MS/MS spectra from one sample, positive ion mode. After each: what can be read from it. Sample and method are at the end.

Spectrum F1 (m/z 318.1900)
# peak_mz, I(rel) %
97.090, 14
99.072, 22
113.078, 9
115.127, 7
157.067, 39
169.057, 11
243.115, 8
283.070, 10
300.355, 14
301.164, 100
C15H28NO6+; most likely C15H24O6 as [M+NH4]+. No structure assigned. A better scan would help confirm this. (p = 0.87). tR 471 s.
Annotated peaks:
301.164 C15H25O6+ (loss of NH3)

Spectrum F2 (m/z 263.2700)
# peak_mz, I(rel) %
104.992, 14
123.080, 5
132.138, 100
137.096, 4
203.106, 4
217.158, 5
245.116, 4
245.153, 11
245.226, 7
Ion formula probably C14H35N2O2+. (p = 0.74). tR 476 s.
Annotated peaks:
132.138 C7H18NO+

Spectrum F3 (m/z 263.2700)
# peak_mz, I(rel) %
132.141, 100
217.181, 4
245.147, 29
Ion formula probably C14H35N2O2+. A better scan would help confirm this. Some main peaks are unassigned, so the spectrum may be mixed. tR 477 s.

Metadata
Acquired on: LTQ Velos ETD
Sample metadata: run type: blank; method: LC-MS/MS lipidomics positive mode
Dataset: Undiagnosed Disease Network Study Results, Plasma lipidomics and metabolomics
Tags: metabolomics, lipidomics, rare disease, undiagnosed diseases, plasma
